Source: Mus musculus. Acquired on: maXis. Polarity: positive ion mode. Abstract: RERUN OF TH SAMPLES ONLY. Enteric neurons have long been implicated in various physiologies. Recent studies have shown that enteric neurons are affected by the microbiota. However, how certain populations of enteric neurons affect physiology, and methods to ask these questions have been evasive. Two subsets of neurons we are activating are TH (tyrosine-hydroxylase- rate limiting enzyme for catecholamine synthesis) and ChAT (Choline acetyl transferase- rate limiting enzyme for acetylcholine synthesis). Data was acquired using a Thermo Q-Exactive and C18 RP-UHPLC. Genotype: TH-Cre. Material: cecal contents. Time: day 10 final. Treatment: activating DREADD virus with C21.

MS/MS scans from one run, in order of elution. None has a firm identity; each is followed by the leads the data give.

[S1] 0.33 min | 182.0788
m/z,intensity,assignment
77.0387,0.06,C6H5+ phenyl
91.0533,1.00,C7H7+ benzyl/tropylium
92.0545,0.06,
95.0485,0.38,C6H7O+ loss of C3H5NO2
96.0447,0.07,C5H6NO+ loss of C4H6O2
97.9679,0.26,
103.0527,0.06,C8H7+ loss of CH5NO3
105.0442,0.05,
107.0484,0.15,C7H7O+ hydroxybenzyl
113.9640,0.07,
118.0671,0.07,
119.0486,0.47,C8H7O+ loss of CH5NO2
123.0441,0.40,C7H7O2+ loss of C2H5NO
131.9728,0.04,
136.0756,0.35,C8H10NO+ tyrosine immonium
137.0788,0.06,
141.9569,0.06,
147.0428,0.06,C9H7O2+ loss of H2O + NH3
Interpretation: [M+H]+ of C9H11NO3, probably Tyrosine, NC(Cc1ccc(O)cc1)C(=O)O. Class: Carboxylic acids and derivatives. Confidence 0.89.
Chance of each structure for C9H11NO3 [M+H]+: Tyrosine, NC(Cc1ccc(O)cc1)C(=O)O, p=0.89; something else, p=0.11

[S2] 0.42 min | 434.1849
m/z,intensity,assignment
127.0845,0.10,
141.1012,0.08,C7H13N2O+
169.0977,0.48,C8H13N2O2+
183.1133,0.07,C9H15N2O2+
201.0668,0.38,
218.0899,0.07,
235.0552,0.07,
257.1996,0.07,
272.1404,0.07,
289.1665,0.09,
290.1708,0.06,C13H28N3S2+
306.1273,0.12,
323.1553,0.23,
374.1671,0.08,C15H28N5O2S2+ loss of C2H4O2
392.1788,0.17,C15H30N5O3S2+ loss of C2H2O
406.2026,0.05,
416.1758,0.09,C17H30N5O3S2+ loss of H2O
434.1887,1.00,C17H32N5O4S2+ precursor
Interpretation: Ion C17H32N5O4S2+, likely [M+H]+ of C17H31N5O4S2; structure open. This scan alone may not settle the call. Confidence 0.77.

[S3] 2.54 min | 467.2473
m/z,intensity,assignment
318.2214,0.12,
361.2690,0.05,
362.2089,0.18,C19H28N3O4+
423.2598,0.10,C21H35N4O5+ loss of CO2
425.2494,0.07,
467.2509,1.00,C22H35N4O7+ precursor
Interpretation: Ion C22H35N4O7+, likely [M+H]+ of C22H34N4O7; structure open. This scan alone may not settle the call. Confidence 0.76.
Chance of each structure for C22H34N4O7 [M+H]+: CC(=O)NC(CCCCN=c1ccn(CCCCC(NC(C)=O)C(=O)O)c(C)c1O)C(=O)O, p=0.11; something else, p=0.89
